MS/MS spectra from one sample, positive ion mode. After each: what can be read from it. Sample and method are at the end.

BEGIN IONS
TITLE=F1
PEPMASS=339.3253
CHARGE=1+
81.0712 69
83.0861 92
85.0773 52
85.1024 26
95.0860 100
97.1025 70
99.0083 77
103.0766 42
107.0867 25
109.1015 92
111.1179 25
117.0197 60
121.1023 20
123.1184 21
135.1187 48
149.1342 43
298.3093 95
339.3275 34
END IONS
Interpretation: C22H43O2+; most likely C22H42O2 as [M+H]+. No structure assigned. (p = 0.73). RT = 526 s.
Fragment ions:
81.0712 = C6H9+
83.0861 = C6H11+
85.1024 = C6H13+
95.0860 = C7H11+
97.1025 = C7H13+
103.0766 = C5H11O2+
107.0867 = C8H11+
109.1015 = C8H13+
111.1179 = C8H15+
121.1023 = C9H13+
123.1184 = C9H15+
135.1187 = C10H15+
149.1342 = C11H17+ loss of C11H26O2
339.3275 = C22H43O2+ (precursor)

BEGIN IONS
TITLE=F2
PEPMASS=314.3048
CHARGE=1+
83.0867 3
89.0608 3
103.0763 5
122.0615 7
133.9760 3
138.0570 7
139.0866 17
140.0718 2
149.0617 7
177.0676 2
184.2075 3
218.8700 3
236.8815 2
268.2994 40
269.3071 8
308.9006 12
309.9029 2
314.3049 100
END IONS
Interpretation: Best ion formula, uncertain: C19H40NO2+. This spectrum alone may not be enough to confirm it. (p = 0.58). RT = 526 s.
Fragment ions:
83.0867 = C6H11+
103.0763 = C5H11O2+
184.2075 = C12H26N+ loss of C7H14O2
268.2994 = C18H38N+ loss of CH2O2
314.3049 = C19H40NO2+ (precursor)

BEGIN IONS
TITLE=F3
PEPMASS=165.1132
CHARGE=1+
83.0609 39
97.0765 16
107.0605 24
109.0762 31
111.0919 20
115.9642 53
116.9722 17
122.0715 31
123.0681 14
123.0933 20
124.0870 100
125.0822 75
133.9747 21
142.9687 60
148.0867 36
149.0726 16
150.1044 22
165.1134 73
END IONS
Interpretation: Best ion formula, uncertain: C8H13N4+. (p = 0.85). RT = 531 s.
Fragment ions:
83.0609 = C4H7N2+ loss of C4H6N2
97.0765 = C5H9N2+ loss of C3H4N2
107.0605 = C6H7N2+ loss of C2H6N2
109.0762 = C6H9N2+ loss of C2H4N2
111.0919 = C6H11N2+ loss of C2H2N2
122.0715 = C6H8N3+ loss of C2H5N
123.0681 = C5H7N4+ loss of C3H6
123.0933 = C7H11N2+ loss of CH2N2
124.0870 = C6H10N3+ loss of C2H3N
125.0822 = C5H9N4+ loss of C3H4
148.0867 = C8H10N3+ loss of NH3
165.1134 = C8H13N4+ (precursor)

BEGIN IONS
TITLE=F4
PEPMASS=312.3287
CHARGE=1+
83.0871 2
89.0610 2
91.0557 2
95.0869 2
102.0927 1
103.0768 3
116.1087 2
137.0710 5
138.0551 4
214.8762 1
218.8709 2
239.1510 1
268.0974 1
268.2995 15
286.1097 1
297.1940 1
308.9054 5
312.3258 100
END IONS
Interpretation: C20H42NO+; most likely C20H41NO as [M+H]+. No structure assigned. RT = 532 s

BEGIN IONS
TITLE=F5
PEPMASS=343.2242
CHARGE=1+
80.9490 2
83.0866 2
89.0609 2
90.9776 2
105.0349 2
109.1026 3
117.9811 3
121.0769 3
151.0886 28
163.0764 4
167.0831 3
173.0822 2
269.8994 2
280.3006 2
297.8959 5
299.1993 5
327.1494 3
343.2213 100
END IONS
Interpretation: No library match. Tentative formulas, best first: C17H31N2O5+, score 0.10. Fragments with one fitting formula: 109.1026 C8H13+, 89.0609 C4H9O2+, 83.0866 C6H11+. RT = 534 s

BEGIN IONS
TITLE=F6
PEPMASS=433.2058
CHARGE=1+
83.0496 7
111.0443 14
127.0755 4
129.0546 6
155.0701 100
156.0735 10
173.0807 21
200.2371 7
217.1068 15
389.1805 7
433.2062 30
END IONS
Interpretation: Tentatively 1,4,7,14,17,20-hexaoxacyclohexacosane-8,13,21,26-tetrone, O=C1CCCCC(=O)OCCOCCOC(=O)CCCCC(=O)OCCOCCO1 (C20H32O10, [M+H]+). Class: Carboxylic acids and derivatives. (p = 0.67). RT = 535 s.
Candidates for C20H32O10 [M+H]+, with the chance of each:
0.67 1,4,7,14,17,20-hexaoxacyclohexacosane-8,13,21,26-tetrone, O=C1CCCCC(=O)OCCOCCOC(=O)CCCCC(=O)OCCOCCO1
0.33 something else
Fragment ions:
83.0496 = C5H7O+
111.0443 = C6H7O2+
127.0755 = C7H11O2+
129.0546 = C6H9O3+
155.0701 = C8H11O3+
173.0807 = C8H13O4+
217.1068 = C10H17O5+
389.1805 = C18H29O9+ loss of C2H4O
433.2062 = C20H33O10+ (precursor)

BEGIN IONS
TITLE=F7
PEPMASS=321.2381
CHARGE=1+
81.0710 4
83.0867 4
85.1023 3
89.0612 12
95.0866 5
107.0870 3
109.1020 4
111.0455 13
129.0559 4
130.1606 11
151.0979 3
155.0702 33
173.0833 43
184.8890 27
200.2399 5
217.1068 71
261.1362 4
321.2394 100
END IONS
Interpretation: Best ion formula, uncertain: C18H34NaO3+. A better scan would help confirm this. RT = 535 s

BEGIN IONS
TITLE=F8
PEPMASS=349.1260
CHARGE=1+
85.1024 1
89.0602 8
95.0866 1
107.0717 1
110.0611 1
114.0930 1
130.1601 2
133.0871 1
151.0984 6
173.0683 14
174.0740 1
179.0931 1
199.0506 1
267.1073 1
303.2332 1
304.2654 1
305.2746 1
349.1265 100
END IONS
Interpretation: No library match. Tentative formulas, best first: C13H21N2O9+, score 0.11. Fragments with one fitting formula: 130.1601 C8H20N+, 114.0930 C6H12NO+, 95.0866 C7H11+, 89.0602 C4H9O2+, 85.1024 C6H13+. Possible markers: 89.0602 (polyethylene glycol unit). RT = 538 s

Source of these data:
Organism: Homo sapiens
MS platform: Q Exactive
Preparation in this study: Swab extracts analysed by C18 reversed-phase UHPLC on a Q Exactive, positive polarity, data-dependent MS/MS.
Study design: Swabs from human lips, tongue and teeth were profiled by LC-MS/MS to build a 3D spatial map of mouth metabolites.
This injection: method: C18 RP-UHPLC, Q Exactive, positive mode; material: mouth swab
Title: 3DMouth - A spatial analysis of the human mouth metabolites
